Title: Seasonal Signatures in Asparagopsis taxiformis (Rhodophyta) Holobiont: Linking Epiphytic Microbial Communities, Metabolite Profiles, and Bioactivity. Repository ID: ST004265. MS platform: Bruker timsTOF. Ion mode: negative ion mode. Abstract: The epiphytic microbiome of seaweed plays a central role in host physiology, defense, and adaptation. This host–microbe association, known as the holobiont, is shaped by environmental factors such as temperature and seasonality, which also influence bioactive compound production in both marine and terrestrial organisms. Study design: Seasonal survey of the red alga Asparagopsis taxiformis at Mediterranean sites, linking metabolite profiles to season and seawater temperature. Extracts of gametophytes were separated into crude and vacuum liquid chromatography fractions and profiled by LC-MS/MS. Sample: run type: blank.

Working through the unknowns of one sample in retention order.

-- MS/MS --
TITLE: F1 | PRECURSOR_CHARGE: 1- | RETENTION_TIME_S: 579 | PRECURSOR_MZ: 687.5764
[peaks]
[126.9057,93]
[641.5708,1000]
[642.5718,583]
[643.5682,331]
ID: Likely inorganic or metal-containing ion. Confidence 0.80.

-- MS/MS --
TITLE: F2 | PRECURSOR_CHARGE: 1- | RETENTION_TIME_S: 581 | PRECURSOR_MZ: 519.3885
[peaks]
[219.0880,53] (C9H15O6-)
[448.6888,41]
[457.3367,43]
[457.3543,53] (C26H49O6- (C2H6O2 lost))
[463.2747,63]
[473.3839,1000] (C27H53O6- (CH2O2 lost))
[474.3875,415]
[475.3791,44]
[475.3942,32]
ID: The ion is C28H55O8-. This scan alone may not settle the call. Confidence 0.94.

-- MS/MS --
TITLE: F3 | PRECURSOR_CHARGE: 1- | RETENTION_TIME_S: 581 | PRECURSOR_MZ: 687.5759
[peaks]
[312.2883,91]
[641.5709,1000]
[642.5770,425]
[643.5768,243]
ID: Likely inorganic or metal-containing ion. Confidence 0.80.

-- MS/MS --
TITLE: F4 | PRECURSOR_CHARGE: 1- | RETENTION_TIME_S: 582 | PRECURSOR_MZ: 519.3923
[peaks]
[219.0852,44]
[473.3842,1000] (C27H53O6- (CH2O2 lost))
[474.3877,288]
[475.3825,82]
ID: The ion is C28H55O8-. This scan alone may not settle the call. Confidence 0.94.

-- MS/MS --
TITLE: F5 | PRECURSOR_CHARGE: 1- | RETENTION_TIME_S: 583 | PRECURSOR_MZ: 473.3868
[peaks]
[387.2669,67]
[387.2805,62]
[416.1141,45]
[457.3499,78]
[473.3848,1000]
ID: Tentative composition C27H53O6-. Another ion of the same compound would help confirm this.

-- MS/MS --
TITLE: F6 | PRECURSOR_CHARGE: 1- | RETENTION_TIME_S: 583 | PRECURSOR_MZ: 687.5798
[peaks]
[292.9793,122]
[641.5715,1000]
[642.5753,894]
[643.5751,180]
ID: Likely inorganic or metal-containing ion. Confidence 0.80.

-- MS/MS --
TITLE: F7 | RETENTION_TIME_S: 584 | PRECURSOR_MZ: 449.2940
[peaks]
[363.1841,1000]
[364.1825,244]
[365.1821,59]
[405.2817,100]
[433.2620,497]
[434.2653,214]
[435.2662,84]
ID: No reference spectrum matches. Tentative formulas, best first: C26H42ClN2O2- (score 0.13, explains 58%).

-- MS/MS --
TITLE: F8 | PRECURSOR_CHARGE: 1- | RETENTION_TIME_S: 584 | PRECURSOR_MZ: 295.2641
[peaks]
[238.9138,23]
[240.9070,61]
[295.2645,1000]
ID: The ion is C19H35O2-. This scan alone may not settle the call.

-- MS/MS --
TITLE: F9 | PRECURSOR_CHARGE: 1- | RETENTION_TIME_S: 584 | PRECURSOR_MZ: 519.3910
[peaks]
[457.3638,31]
[473.3842,1000] (C27H53O6- (CH2O2 lost))
[474.3886,456]
[475.3809,103]
ID: The ion is C28H55O8-. This scan alone may not settle the call. Confidence 0.95.

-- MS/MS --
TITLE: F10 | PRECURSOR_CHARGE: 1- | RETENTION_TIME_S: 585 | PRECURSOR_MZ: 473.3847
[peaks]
[219.0875,163] (C9H15O6-)
[387.2703,71]
[457.3541,129] (C26H49O6- (CH4 lost))
[473.3829,1000] (C27H53O6- precursor)
ID: Tentative composition C27H53O6-. Another ion of the same compound would help confirm this. Confidence 0.72.

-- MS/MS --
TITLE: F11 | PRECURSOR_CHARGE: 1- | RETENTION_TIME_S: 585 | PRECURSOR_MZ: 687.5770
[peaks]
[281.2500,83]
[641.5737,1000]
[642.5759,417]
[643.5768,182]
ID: Likely inorganic or metal-containing ion. Confidence 0.80.

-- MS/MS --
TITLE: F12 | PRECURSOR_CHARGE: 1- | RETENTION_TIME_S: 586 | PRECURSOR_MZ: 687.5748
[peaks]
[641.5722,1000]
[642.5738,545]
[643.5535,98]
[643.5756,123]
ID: Likely inorganic or metal-containing ion. Confidence 0.80.

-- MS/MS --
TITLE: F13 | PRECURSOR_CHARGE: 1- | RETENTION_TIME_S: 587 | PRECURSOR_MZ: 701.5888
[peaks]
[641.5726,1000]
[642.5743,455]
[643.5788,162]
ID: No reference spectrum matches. Tentative formulas, best first: C41H82O6P- (score 0.27, explains 84%).

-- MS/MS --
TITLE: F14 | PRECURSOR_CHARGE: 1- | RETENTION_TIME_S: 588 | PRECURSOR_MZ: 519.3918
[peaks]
[126.9034,35]
[329.2903,31]
[400.7063,30]
[457.3535,45] (C26H49O6- (C2H6O2 lost))
[473.3857,1000] (C27H53O6- (CH2O2 lost))
[474.3868,361]
[475.3854,53]
ID: The ion is C28H55O8-. This scan alone may not settle the call. Confidence 0.95.

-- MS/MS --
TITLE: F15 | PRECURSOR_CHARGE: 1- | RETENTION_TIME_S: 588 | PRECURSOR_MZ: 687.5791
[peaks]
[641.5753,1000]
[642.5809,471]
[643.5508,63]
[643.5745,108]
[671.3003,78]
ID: Likely inorganic or metal-containing ion. Confidence 0.80.

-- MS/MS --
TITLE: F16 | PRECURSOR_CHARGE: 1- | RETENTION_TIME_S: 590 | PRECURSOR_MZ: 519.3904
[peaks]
[145.0695,33]
[473.3840,1000] (C27H53O6- (CH2O2 lost))
[474.3860,383]
[475.3913,61]
ID: The ion is C28H55O8-. This scan alone may not settle the call. Confidence 0.91.
